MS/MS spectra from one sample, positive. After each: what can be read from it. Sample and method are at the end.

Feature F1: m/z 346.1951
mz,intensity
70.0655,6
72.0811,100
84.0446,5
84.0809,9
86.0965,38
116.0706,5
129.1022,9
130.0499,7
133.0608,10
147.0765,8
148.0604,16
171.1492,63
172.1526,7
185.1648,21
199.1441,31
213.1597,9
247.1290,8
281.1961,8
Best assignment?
[M+H]+ of C15H27N3O6; a weak lead is Val-Val-Glu, CC(C)C(N)C(=O)NC(C(=O)NC(CCC(=O)O)C(=O)O)C(C)C or something close to it. Class: Polypeptides. tR 0.5 min.
Peak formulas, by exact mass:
70.0655 C4H8N+
72.0811 C4H10N+
84.0446 C4H6NO+
84.0809 C5H10N+
86.0965 C5H12N+
116.0706 C5H10NO2+
129.1022 C6H13N2O+
130.0499 C5H8NO3+
133.0608 C4H9N2O3+
147.0765 C5H11N2O3+ loss of C10H17NO3
148.0604 C5H10NO4+ loss of C10H18N2O2
171.1492 C9H19N2O+ loss of C6H9NO5
185.1648 C10H21N2O+ loss of C5H7NO5
199.1441 C10H19N2O2+ loss of C5H9NO4
213.1597 C11H21N2O2+ loss of C4H7NO4
247.1290 C10H19N2O5+ loss of C5H9NO

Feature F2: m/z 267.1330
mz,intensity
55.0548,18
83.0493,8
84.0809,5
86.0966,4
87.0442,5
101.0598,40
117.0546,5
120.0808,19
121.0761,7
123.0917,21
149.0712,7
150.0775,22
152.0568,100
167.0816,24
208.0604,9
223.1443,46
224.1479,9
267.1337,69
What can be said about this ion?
Best ion formula, uncertain: C13H19N2O4+. This ion alone may not settle the call. tR 0.5 min.
Peak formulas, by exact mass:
55.0548 C4H7+
83.0493 C5H7O+ loss of C8H12N2O3
84.0809 C5H10N+ loss of C8H9NO4
86.0966 C5H12N+ loss of C8H7NO4
87.0442 C4H7O2+ loss of C9H12N2O2
101.0598 C5H9O2+ loss of C8H10N2O2
117.0546 C5H9O3+ loss of C8H10N2O
120.0808 C8H10N+ loss of C5H9NO4
121.0761 C7H9N2+ loss of C6H10O4
123.0917 C7H11N2+ loss of C6H8O4
149.0712 C8H9N2O+ loss of C5H10O3
167.0816 C8H11N2O2+ loss of C5H8O2
208.0604 C10H10NO4+ loss of C3H9N
223.1443 C12H19N2O2+ loss of CO2
267.1337 C13H19N2O4+ precursor

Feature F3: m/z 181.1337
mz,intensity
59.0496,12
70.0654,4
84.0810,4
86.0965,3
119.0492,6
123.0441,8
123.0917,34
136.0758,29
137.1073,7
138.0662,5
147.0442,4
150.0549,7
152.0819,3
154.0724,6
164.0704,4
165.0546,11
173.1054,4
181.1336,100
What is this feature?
Best ion formula, uncertain: C10H17N2O+. This scan alone may not settle the call. tR 0.5 min.
Peak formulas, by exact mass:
59.0496 C3H7O+ loss of C7H10N2
70.0654 C4H8N+ loss of C6H9NO
84.0810 C5H10N+ loss of C5H7NO
86.0965 C5H12N+ loss of C5H5NO
123.0917 C7H11N2+ loss of C3H6O
136.0758 C8H10NO+ loss of C2H7N
137.1073 C8H13N2+ loss of C2H4O
181.1336 C10H17N2O+ precursor

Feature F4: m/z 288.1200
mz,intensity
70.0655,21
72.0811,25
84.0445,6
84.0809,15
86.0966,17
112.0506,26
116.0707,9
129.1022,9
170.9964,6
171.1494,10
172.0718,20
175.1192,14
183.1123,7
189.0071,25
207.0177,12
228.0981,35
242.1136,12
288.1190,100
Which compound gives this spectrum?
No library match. Formula candidates: C11H18N3O6+ (score 0.26, explains 72%). Precursor loses CH2O2 to 242.1136, C2H4O2 to 228.0981. Small ions: 116.0707 C5H10NO2+, 86.0966 C5H12N+, 84.0809 C5H10N+, 84.0445 C4H6NO+, 72.0811 C4H10N+, 70.0655 C4H8N+. Often a marker: 86.0966 (leucine or isoleucine immonium), 84.0809 (lysine or pipecolate immonium), 84.0445 (glutamate or glutamine fragment); isomers are possible. tR 0.5 min.

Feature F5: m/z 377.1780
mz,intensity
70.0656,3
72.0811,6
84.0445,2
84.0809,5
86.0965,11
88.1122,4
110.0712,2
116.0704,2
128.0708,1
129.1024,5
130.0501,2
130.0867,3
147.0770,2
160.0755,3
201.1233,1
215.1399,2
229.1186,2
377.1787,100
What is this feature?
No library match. No confident formula. Small ions: 130.0867 C6H12NO2+, 130.0501 C5H8NO3+, 116.0704 C5H10NO2+, 88.1122 C5H14N+, 86.0965 C5H12N+, 84.0809 C5H10N+, 84.0445 C4H6NO+, 72.0811 C4H10N+, 70.0656 C4H8N+. Often a marker: 86.0965 (leucine or isoleucine immonium), 84.0809 (lysine or pipecolate immonium), 84.0445 (glutamate or glutamine fragment); isomers are possible. tR 0.5 min.

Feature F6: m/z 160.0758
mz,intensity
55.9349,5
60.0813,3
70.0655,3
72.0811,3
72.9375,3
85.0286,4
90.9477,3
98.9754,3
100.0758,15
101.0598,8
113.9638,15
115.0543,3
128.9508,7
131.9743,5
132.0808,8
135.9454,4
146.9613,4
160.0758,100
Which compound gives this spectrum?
Best ion formula, uncertain: C10H10NO+. This scan alone may not settle the call. tR 0.5 min.

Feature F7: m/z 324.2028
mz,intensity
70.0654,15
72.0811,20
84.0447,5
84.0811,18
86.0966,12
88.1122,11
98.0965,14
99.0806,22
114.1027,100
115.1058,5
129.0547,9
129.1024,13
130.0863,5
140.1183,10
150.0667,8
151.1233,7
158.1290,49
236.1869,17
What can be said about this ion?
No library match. Formula candidates: C15H26N5O3+ (score 0.24, explains 97%). Small ions: 151.1233 C9H15N2+, 98.0965 C6H12N+, 88.1122 C5H14N+, 86.0966 C5H12N+, 84.0811 C5H10N+, 84.0447 C4H6NO+, 72.0811 C4H10N+, 70.0654 C4H8N+. Often a marker: 84.0811 (lysine or pipecolate immonium), 70.0654 (proline immonium); isomers are possible. tR 0.5 min.

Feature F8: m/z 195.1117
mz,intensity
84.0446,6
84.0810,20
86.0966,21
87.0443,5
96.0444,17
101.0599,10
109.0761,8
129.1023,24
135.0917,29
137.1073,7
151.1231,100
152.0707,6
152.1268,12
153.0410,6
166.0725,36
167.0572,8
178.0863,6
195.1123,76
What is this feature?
Likely formula C10H14N2O2 ([M+H]+, ion C10H15N2O2+). This scan alone may not settle the call. tR 0.5 min.
Peak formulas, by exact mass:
84.0446 C4H6NO+ loss of C6H9NO
84.0810 C5H10N+ loss of C5H5NO2
86.0966 C5H12N+ loss of C5H3NO2
87.0443 C4H7O2+ loss of C6H8N2
96.0444 C5H6NO+ loss of C5H9NO
101.0599 C5H9O2+ loss of C5H6N2
109.0761 C6H9N2+ loss of C4H6O2
129.1023 C6H13N2O+ loss of C4H2O
135.0917 C8H11N2+ loss of C2H4O2
137.1073 C8H13N2+ loss of C2H2O2
151.1231 C9H15N2+ loss of CO2
152.0707 C8H10NO2+ loss of C2H5N
178.0863 C10H12NO2+ loss of NH3
195.1123 C10H15N2O2+ precursor

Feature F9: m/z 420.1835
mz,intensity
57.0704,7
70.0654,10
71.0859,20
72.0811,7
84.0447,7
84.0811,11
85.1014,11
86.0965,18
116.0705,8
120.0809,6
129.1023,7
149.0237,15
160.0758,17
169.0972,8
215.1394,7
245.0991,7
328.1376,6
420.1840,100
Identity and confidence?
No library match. No confident formula. Small ions: 120.0809 C8H10N+, 116.0705 C5H10NO2+, 86.0965 C5H12N+, 85.1014 C6H13+, 84.0811 C5H10N+, 84.0447 C4H6NO+, 72.0811 C4H10N+, 71.0859 C5H11+, 70.0654 C4H8N+, 57.0704 C4H9+. Often a marker: 120.0809 (phenylalanine immonium), 86.0965 (leucine or isoleucine immonium), 84.0811 (lysine or pipecolate immonium); isomers are possible. tR 0.5 min.

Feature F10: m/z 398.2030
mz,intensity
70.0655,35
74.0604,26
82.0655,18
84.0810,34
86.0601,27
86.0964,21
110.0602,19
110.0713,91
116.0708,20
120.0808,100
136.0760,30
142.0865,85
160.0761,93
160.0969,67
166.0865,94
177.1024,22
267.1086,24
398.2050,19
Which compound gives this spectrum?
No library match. No confident formula. Small ions: 120.0808 C8H10N+, 116.0708 C5H10NO2+, 86.0964 C5H12N+, 86.0601 C4H8NO+, 84.0810 C5H10N+, 82.0655 C5H8N+, 74.0604 C3H8NO+, 70.0655 C4H8N+. Often a marker: 120.0808 (phenylalanine immonium), 86.0964 (leucine or isoleucine immonium), 84.0810 (lysine or pipecolate immonium); isomers are possible. tR 0.5 min.

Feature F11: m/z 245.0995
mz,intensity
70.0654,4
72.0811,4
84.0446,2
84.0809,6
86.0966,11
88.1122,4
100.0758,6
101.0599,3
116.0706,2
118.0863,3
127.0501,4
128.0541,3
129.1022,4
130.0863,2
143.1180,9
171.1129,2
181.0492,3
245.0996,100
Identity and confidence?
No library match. No confident formula. Small ions: 127.0501 C5H7N2O2+, 116.0706 C5H10NO2+, 86.0966 C5H12N+, 84.0809 C5H10N+, 84.0446 C4H6NO+, 72.0811 C4H10N+, 70.0654 C4H8N+. Often a marker: 86.0966 (leucine or isoleucine immonium), 84.0809 (lysine or pipecolate immonium), 84.0446 (glutamate or glutamine fragment); isomers are possible. tR 0.5 min.

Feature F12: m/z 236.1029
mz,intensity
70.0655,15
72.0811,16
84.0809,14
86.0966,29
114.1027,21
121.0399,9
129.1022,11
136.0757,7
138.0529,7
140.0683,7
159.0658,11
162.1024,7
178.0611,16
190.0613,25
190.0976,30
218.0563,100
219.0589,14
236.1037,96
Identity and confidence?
Composition C11H14N3O3+; not identified further. This scan alone may not settle the call. tR 0.5 min.

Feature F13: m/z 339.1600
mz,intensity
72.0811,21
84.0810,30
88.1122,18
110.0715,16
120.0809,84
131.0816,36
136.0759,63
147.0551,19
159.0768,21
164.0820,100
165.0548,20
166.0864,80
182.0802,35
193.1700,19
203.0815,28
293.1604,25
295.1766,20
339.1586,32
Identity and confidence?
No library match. No confident formula. Small ions: 131.0816 C5H11N2O2+, 120.0809 C8H10N+, 88.1122 C5H14N+, 84.0810 C5H10N+, 72.0811 C4H10N+. Often a marker: 120.0809 (phenylalanine immonium), 84.0810 (lysine or pipecolate immonium); isomers are possible. tR 0.5 min.

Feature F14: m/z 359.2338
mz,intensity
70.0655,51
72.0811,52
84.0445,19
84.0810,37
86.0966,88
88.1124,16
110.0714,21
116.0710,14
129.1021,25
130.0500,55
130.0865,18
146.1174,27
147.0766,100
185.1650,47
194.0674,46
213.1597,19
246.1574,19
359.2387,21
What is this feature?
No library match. Formula candidates: C21H31N2O3+ (score 0.11, explains 80%). Small ions: 147.0766 C5H11N2O3+, 130.0500 C5H8NO3+, 116.0710 C5H10NO2+, 88.1124 C5H14N+, 86.0966 C5H12N+, 84.0810 C5H10N+, 84.0445 C4H6NO+, 72.0811 C4H10N+, 70.0655 C4H8N+. Often a marker: 86.0966 (leucine or isoleucine immonium), 84.0810 (lysine or pipecolate immonium), 84.0445 (glutamate or glutamine fragment); isomers are possible. tR 0.5 min.

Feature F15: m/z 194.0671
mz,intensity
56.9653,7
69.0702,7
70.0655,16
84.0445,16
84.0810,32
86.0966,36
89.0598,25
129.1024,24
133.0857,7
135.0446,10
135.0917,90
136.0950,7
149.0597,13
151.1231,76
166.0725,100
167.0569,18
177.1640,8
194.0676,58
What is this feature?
Best ion formula, uncertain: C7H8N5O2+. tR 0.5 min.

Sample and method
Sample origin: Rattus norvegicus
MS platform: Q Exactive
Preparation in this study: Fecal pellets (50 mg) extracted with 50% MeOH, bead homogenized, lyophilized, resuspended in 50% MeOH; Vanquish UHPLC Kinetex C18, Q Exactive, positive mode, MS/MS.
Material: feces
Project: ONR RatStudy
Keywords: Sleep Deprivation
